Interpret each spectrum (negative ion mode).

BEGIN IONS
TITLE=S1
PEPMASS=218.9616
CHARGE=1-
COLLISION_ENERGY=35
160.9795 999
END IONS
Best ion formula, uncertain: C8H5Cl2O3-. Much of the strong signal is not assigned to this ion. Retention time: 48.8 min.

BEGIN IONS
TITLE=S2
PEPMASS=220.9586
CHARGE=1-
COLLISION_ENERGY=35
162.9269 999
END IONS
The ion is C8H5Cl2O3-. What was isolated is the M+2 isotope of that ion. Retention time: 48.8 min.

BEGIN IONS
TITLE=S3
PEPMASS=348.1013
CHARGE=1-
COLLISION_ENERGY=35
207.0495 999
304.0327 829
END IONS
Tentatively Ampicillin, CC1(C)SC2C(NC(=O)C(N)c3ccccc3)C(=O)N2C1C(=O)O or a related isomer (C16H19N3O4S, [M-H]-). This scan alone may not settle the call. (p = 0.68). Retention time: 48.8 min.
Peaks: 207.0495 C11H11O2S-
Candidates for C16H19N3O4S [M-H]-, with the chance of each: Ampicillin, CC1(C)SC2C(NC(=O)C(N)c3ccccc3)C(=O)N2C1C(=O)O (0.68); Penicillin T, CC1(C)SC2C(NC(=O)Cc3ccc(N)cc3)C(=O)N2C1C(=O)O (0.03); none of these (0.29)

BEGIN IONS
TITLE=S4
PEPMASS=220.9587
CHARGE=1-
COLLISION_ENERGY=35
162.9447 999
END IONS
Best ion formula, uncertain: C8H5Cl2O3-. What was isolated is the M+2 isotope of that ion. Retention time: 48.9 min.

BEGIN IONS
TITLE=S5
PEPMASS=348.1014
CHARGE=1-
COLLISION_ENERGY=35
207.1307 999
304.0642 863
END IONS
Best ion formula, uncertain: C16H18N3O4S-. This scan alone may not settle the call. Much of the strong signal is not assigned to this ion. Retention time: 48.8 min.

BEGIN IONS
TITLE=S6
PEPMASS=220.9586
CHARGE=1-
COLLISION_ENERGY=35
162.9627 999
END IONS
The ion is C8H5Cl2O3-. What was isolated is the M+2 isotope of that ion. Retention time: 48.8 min.

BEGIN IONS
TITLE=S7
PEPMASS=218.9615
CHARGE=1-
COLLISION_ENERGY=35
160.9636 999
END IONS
Best ion formula, uncertain: C8H5Cl2O3-. Much of the strong signal is not assigned to this ion. Retention time: 48.9 min.

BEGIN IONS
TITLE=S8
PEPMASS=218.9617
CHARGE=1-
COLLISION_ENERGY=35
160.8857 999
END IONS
Best ion formula, uncertain: C8H5Cl2O3-. This scan alone may not settle the call. Much of the strong signal is not assigned to this ion. Retention time: 48.8 min.

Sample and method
Listed for the study as a whole: Jatropha curcas, blank sample
MS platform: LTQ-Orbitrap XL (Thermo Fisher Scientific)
Sample metadata: dev stage: stage 3; organism: Jatropha curcas; tissue: fruit; isolate: KDRI2022_SE15_JC0003
Data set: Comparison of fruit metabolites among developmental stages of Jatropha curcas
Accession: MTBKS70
